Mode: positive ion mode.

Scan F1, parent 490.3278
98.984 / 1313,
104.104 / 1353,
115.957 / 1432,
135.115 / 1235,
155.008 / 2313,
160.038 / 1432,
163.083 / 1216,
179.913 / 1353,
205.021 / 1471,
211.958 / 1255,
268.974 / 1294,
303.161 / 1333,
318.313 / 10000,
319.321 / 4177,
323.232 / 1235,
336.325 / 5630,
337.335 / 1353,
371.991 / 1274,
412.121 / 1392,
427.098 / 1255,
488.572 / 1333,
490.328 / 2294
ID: A weak lead: LPE O-20:3, C25H48NO6P, [M+H]+. This scan alone may not settle the call. Estimated probability 0.55. RT = 9.3 min.
Peaks:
  98.984 H4O4P+
  135.115 C10H15+
  155.008 C3H8O5P+
  160.038 C9H6NO2+
  318.313 C22H40N+
  336.325 C22H42NO+
  490.328 precursor

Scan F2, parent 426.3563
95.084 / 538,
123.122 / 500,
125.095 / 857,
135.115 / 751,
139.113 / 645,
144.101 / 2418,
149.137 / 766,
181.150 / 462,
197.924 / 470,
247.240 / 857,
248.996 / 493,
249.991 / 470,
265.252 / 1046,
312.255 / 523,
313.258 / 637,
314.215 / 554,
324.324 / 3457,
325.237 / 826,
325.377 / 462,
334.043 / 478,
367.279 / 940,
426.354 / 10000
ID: Ion formula probably C25H48NO4+. RT = 9.4 min

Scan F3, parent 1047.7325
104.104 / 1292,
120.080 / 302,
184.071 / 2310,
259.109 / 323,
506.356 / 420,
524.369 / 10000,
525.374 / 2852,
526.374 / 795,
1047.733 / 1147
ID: Composition C52H109N2O14P2+; not identified further. Much of the strong signal is not assigned to this ion. RT = 9.5 min

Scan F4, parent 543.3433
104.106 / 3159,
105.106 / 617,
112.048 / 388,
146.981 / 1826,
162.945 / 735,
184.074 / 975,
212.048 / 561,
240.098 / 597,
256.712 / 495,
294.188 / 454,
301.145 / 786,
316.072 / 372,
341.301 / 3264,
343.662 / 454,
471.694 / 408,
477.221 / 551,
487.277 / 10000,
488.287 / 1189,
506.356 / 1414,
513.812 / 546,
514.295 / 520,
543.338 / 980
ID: Precursor loses C4H8 to 487.277. By mass alone: 104.106 C5H14NO+. Commonly read as 104.106 (choline), though other structures fit. No confident formula. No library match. RT = 9.5 min

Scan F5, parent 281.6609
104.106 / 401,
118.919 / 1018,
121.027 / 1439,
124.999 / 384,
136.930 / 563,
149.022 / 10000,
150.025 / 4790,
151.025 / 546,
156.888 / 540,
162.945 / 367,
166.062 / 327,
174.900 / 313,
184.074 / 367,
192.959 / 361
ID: Likely inorganic or metal-containing ion. This scan alone may not settle the call. Estimated probability 0.70. RT = 9.5 min

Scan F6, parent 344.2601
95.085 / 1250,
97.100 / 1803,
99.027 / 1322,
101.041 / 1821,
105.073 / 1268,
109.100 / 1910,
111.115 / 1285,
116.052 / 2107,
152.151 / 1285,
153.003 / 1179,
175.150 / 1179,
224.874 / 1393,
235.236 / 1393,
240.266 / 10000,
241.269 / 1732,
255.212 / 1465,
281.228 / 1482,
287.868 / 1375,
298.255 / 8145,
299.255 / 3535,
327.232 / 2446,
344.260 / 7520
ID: Ion C19H38NO2S+, likely [M+H]+ of C19H37NO2S; structure open. This scan alone may not settle the call. Estimated probability 0.91. RT = 9.6 min.
Peaks:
  95.085 C7H11+
  97.100 C7H13+
  99.027 C5H7S+
  101.041 C5H9S+
  105.073 C5H13S+
  109.100 C8H13+
  111.115 C8H15+
  116.052 C5H10NS+
  175.150 C10H23S+
  240.266 C16H34N+
  255.212 C16H31S+ (loss of C3H7NO2)
  281.228 C18H33S+ (loss of CH5NO2)
  298.255 C18H36NS+ (loss of CH2O2)
  327.232 C19H35O2S+ (loss of NH3)
  344.260 precursor
Ranked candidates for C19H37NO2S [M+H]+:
  CCCCCCCCCCCCCCCC1NC(C(=O)O)CS1 (in silico) 0.18
  something else 0.82

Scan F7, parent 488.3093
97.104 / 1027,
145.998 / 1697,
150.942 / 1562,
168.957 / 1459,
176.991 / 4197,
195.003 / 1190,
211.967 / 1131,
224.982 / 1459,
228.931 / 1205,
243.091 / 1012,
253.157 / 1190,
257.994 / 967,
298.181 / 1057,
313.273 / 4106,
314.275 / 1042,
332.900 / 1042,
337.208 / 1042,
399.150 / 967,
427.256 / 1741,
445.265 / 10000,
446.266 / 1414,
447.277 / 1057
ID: Probably LPE O-18:1, C23H48NO6P, as [M+Na]+. Estimated probability 0.76. RT = 9.6 min.
Peaks:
  176.991 C3H7NaO5P+
  313.273 C19H37O3+
  427.256 C21H41NaO5P+ (loss of C2H7NO)
  445.265 C21H43NaO6P+ (loss of C2H5N)
  447.277 C21H45NaO6P+ (loss of C2H3N)

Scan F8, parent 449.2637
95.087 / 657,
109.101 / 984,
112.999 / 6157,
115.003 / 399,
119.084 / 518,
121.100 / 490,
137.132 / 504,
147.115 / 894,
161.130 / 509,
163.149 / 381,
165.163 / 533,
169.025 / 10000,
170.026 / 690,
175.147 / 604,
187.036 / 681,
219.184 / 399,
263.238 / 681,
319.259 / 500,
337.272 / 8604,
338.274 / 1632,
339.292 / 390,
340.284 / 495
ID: Ion C22H42O7P+, likely [M+H]+ of C22H41O7P; structure open. Estimated probability 0.90. RT = 9.7 min.
Peaks:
  95.087 C7H11+
  109.101 C8H13+
  112.999 CH6O4P+
  119.084 C9H11+
  121.100 C9H13+
  137.132 C10H17+
  147.115 C11H15+
  161.130 C12H17+
  165.163 C12H21+
  169.025 C4H10O5P+
  175.147 C13H19+
  319.259 C21H35O2+
  337.272 C21H37O3+
Ranked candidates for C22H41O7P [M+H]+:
  CCCCCC=CCC=CCCCCCCCC(=O)OCC(O)COP(=O)(O)OC 0.48
  CCCCCC=CCC=CCCCCCCCC(=O)OC(CO)COP(=O)(O)OC (in silico) 0.05
  something else 0.47

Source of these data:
Organism: Homo sapiens
Acquired on: maXis
Study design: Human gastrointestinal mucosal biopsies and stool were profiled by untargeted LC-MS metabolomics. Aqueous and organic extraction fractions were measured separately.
Method: aqueous extract, maXis
Material: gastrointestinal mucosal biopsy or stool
Dataset: Human dataset
